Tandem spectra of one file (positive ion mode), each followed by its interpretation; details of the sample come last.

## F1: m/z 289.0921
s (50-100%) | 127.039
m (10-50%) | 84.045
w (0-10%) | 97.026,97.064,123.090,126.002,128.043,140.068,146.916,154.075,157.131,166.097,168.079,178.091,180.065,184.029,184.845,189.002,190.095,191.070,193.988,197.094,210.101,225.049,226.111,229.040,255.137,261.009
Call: Ion formula probably C12H17O8+. Retention time: 1.3 min.
Assigned peaks: 191.070: C11H11O3+ (loss of CH6O5); 189.002: C6H5O7+; 127.039: C6H7O3+; 97.064: C6H9O+

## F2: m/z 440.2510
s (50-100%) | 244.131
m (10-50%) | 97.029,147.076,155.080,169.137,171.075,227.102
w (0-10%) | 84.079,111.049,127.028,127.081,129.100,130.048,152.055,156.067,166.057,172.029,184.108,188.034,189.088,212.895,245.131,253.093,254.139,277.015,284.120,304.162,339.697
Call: C20H34N5O6+; most likely C20H33N5O6 as [M+H]+. No structure assigned. A better scan would help confirm this. Retention time: 1.3 min.
Candidates for C20H33N5O6 [M+H]+, with the chance of each: CC(C)C(NC(=O)C1CCCN1)C(=O)N1CCCC1C(=O)NC(CCC(N)=O)C(=O)O (in silico) (0.19); something else (0.81)
Assigned peaks: 254.139: C13H20NO4+; 253.093: C10H13N4O4+; 227.102: C10H15N2O4+; 188.034: C10H6NO3+; 184.108: C8H14N3O2+; 171.075: C5H9N5O2+•; 147.076: C5H11N2O3+; 97.029: C5H5O2+

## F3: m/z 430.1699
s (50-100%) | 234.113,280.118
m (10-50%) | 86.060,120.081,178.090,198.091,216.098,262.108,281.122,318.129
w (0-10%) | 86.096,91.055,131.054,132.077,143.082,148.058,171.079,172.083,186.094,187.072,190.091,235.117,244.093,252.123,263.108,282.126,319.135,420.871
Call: C19H28NO10+; most likely C19H27NO10 as [M+H]+. No structure assigned. Retention time: 1.4 min.
Assigned peaks: 318.129: C14H22O8+•; 280.118: C14H18NO5+; 262.108: C14H16NO4+; 252.123: C13H18NO4+; 198.091: C13H12NO+; 171.079: C12H11O+; 120.081: C8H10N+; 91.055: C7H7+; 86.060: C4H8NO+

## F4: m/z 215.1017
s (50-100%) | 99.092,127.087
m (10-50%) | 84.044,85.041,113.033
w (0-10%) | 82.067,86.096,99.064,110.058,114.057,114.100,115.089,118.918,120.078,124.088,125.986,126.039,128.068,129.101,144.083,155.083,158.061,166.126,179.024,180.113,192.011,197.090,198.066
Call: C9H15N2O4+; most likely C9H14N2O4 as [M+H]+. No structure assigned. Class: Carboxylic acids and derivatives. A better scan would help confirm this. Retention time: 1.4 min.
Candidates for C9H14N2O4 [M+H]+, with the chance of each: Cairomycin A, CC(C)C1NC(=O)C(CC(=O)O)NC1=O (0.15); something else (0.85)
Assigned peaks: 127.087: C6H11N2O+ (loss of C3H4O3); 99.092: C5H11N2+; 86.096: C5H12N+; 84.044: C4H6NO+

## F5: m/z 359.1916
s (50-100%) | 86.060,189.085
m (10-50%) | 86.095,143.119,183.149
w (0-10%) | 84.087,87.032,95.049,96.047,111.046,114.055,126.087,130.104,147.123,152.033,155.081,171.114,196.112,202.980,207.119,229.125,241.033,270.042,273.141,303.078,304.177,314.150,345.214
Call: Ion formula probably C15H27N4O6+. A better scan would help confirm this. Retention time: 1.4 min.

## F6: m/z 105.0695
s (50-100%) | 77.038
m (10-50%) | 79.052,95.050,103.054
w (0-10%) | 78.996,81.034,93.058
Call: C8H9+; most likely C8H10O as [M+H-H2O]+. No structure assigned. A better scan would help confirm this. Retention time: 1.4 min.
Candidates for C8H10O [M+H-H2O]+, with the chance of each: 2-Phenylethanol, OCCc1ccccc1 (0.33); 1-Phenylethanol, CC(O)c1ccccc1 (0.06); 4-Methylbenzyl alcohol, Cc1ccc(CO)cc1 (0.03); something else (0.58)
Assigned peaks: 77.038: C6H5+ (loss of C2H4)

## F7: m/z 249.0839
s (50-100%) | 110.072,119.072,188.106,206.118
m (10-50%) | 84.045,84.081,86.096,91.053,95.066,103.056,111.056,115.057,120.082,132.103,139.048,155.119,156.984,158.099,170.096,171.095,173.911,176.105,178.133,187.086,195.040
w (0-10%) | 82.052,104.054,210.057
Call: Ion formula probably C10H14N2NaO4+. A better scan would help confirm this. Retention time: 1.4 min.

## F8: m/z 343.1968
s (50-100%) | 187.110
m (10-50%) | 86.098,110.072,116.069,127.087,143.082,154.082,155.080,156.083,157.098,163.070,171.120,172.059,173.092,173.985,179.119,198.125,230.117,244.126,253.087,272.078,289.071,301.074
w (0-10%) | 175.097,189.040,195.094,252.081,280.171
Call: Ion formula probably C15H27N4O5+. A better scan would help confirm this. Retention time: 1.4 min.
Assigned peaks: 230.117: C14H16NO2+; 187.110: C11H13N3+•; 173.092: C7H13N2O3+; 172.059: C5H8N4O3+•; 163.070: C5H11N2O4+; 155.080: C7H11N2O2+; 154.082: C3H12N3O4+; 143.082: C6H11N2O2+; 127.087: C6H11N2O+

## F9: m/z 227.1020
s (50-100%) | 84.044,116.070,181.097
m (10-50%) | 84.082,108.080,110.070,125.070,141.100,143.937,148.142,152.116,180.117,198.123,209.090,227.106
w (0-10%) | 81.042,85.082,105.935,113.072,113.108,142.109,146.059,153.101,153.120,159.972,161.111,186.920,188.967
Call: C10H15N2O4+; most likely C10H14N2O4 as [M+H]+. No structure assigned. Retention time: 1.4 min.
Assigned peaks: 181.097: C9H13N2O2+ (loss of CH2O2); 153.101: C8H13N2O+ (loss of C2H2O3); 146.059: C9H8NO+ (loss of CH7NO3); 125.070: C6H9N2O+; 116.070: C5H10NO2+; 113.108: C6H13N2+; 108.080: C7H10N+; 84.044: C4H6NO+

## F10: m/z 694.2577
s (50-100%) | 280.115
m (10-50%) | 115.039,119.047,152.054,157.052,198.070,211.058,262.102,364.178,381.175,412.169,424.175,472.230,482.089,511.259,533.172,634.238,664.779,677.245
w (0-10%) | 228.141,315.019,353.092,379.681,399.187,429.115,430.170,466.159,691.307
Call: Ion formula probably C29H44NO18+. A better scan would help confirm this. Retention time: 1.5 min.
Assigned peaks: 533.172: C19H33O17+; 482.089: C17H22O16+•; 472.230: C26H34NO7+; 430.170: C19H28NO10+; 412.169: C20H28O9+•; 399.187: C16H31O11+; 381.175: C16H29O10+; 353.092: C9H21O14+; 315.019: C8H11O13+; 211.058: C10H11O5+; 157.052: C10H7NO+•; 115.039: C5H7O3+

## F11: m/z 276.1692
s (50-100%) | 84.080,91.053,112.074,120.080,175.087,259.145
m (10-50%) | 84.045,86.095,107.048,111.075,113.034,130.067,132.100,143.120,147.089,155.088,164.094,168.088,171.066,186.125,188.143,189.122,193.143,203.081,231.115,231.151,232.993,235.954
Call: Ion formula probably C15H22N3O2+. A better scan would help confirm this. Retention time: 1.5 min.

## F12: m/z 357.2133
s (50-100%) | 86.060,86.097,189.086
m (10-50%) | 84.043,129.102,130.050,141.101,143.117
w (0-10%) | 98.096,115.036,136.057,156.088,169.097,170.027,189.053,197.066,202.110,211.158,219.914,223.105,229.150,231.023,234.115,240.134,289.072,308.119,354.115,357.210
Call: Ion formula probably C16H29N4O5+. Retention time: 1.5 min.
Assigned peaks: 357.210: C16H29N4O5+ (precursor); 240.134: C11H18N3O3+; 197.066: C7H9N4O3+; 189.086: C7H13N2O4+; 189.053: C11H9O3+; 169.097: C8H13N2O2+; 143.117: C7H15N2O+; 141.101: C7H13N2O+; 130.050: C5H8NO3+; 129.102: C6H13N2O+; 98.096: C6H12N+; 86.097: C5H12N+; 86.060: C4H8NO+; 84.043: C4H6NO+

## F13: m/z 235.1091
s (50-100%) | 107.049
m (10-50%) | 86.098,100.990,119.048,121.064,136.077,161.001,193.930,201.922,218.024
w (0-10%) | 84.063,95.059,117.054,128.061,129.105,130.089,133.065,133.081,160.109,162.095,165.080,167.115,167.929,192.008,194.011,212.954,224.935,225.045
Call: C12H15N2O3+; most likely C12H14N2O3 as [M+H]+. No structure assigned. A better scan would help confirm this. Retention time: 1.6 min.
Candidates for C12H14N2O3 [M+H]+, with the chance of each: cyclo(L-Tyr-Ala), CC1NC(=O)C(Cc2ccc(O)cc2)NC1=O (0.36); something else (0.64)
Assigned peaks: 133.065: C9H9O+; 121.064: C8H9O+; 119.048: C8H7O+; 117.054: C5H9O3+; 107.049: C7H7O+

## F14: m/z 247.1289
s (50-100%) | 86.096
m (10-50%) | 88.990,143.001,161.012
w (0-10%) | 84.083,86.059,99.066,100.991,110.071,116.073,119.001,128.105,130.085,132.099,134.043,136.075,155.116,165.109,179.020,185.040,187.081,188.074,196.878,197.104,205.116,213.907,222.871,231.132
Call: Ion formula probably C10H19N2O5+. Class: Carboxylic acids and derivatives. Retention time: 1.6 min.
Candidates for C10H18N2O5 [M+H]+, with the chance of each: Leu-Asp, CC(C)CC(N)C(=O)NC(CC(=O)O)C(=O)O (0.05); Ile-Asp, CCC(C)C(N)C(=O)NC(CC(=O)O)C(=O)O (0.05); aspartylleucine, CC(C)CC(NC(=O)C(N)CC(=O)O)C(=O)O (0.03); something else (0.87)
Assigned peaks: 136.075: C8H10NO+; 130.085: C6H12NO2+; 86.096: C5H12N+; 86.059: C4H8NO+

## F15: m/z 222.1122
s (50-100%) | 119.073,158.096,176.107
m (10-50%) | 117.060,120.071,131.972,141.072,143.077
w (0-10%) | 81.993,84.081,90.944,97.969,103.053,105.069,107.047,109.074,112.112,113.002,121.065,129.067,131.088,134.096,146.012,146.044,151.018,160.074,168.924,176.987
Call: C12H16NO3+; most likely C12H15NO3 as [M+H]+. No structure assigned. Retention time: 1.6 min.
Candidates for C12H15NO3 [M+H]+, with the chance of each: 2-(2,6-diethylanilino)-2-oxoacetic acid, CCc1cccc(CC)c1NC(=O)C(=O)O (0.22); something else (0.78)
Assigned peaks: 176.107: C11H14NO+ (loss of CH2O2); 160.074: C10H10NO+ (loss of C2H6O2); 158.096: C11H12N+ (loss of CH2O2 + H2O); 134.096: C9H12N+ (loss of C3H4O3); 121.065: C8H9O+; 119.073: C8H9N+•; 105.069: C8H9+; 103.053: C8H7+; 84.081: C5H10N+; 81.993: C3NO2+

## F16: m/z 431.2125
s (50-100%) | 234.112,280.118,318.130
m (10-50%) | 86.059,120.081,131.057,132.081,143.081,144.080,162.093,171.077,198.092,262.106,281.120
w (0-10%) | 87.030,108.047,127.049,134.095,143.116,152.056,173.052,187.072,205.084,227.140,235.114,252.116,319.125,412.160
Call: Low-mass fragments fit 144.080 C10H10N+, 132.081 C9H10N+, 120.081 C8H10N+, 86.059 C4H8NO+. Retention time: 1.6 min.

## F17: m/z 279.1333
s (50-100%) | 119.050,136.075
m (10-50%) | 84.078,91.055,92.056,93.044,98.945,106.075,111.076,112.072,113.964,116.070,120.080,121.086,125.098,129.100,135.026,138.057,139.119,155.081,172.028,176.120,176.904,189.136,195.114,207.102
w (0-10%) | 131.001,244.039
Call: Composition C14H19N2O4+; not identified further. A better scan would help confirm this. Retention time: 1.6 min.

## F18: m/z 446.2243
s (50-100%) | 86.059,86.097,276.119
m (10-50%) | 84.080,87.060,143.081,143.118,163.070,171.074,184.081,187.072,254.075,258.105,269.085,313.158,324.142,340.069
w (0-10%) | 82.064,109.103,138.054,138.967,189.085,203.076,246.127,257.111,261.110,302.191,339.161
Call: C18H32N5O8+; most likely C18H31N5O8 as [M+H]+. No structure assigned. A better scan would help confirm this. Retention time: 1.7 min.
Candidates for C18H31N5O8 [M+H]+, with the chance of each: CC(C)CC(NC(=O)CN)C(=O)N1CC(O)CC1C(=O)NCC(=O)NC(CO)C(=O)O (in silico) (0.07); CCC(C)C(NC(=O)CN)C(=O)N1CC(O)CC1C(=O)NCC(=O)NC(CO)C(=O)O (in silico) (0.03); something else (0.90)
Assigned peaks: 276.119: C10H18N3O6+; 261.110: C15H17O4+; 203.076: C6H11N4O4+; 184.081: C5H14NO6+; 171.074: C5H9N5O2+•; 163.070: C5H11N2O4+; 143.118: C7H15N2O+; 143.081: C6H11N2O2+; 138.054: C7H8NO2+; 86.097: C5H12N+; 86.059: C4H8NO+; 84.080: C5H10N+; 82.064: C5H8N+

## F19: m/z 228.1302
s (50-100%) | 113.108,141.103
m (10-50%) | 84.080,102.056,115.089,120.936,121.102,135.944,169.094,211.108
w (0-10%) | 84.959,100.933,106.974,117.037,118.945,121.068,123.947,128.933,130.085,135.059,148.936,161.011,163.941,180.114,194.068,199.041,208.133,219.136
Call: Low-mass fragments fit 113.108 C6H13N2+, 84.080 C5H10N+. Retention time: 1.7 min.

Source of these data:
Source given for the study: multiple bacteria species
MS platform: maXis
Study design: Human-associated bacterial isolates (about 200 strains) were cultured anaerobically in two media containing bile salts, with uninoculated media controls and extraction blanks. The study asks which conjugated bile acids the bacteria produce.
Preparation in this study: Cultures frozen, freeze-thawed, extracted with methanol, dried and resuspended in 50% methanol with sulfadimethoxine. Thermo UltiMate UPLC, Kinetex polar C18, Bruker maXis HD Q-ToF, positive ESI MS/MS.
This injection: time: 72 h anaerobic incubation; extract: methanol; strain: Propionibacterium sp. 5_U_42FAA; medium: fecal culture medium with bile salts; method: polar C18 reverse phase, positive ESI, maXis Q-ToF; material: bacterial culture
Project: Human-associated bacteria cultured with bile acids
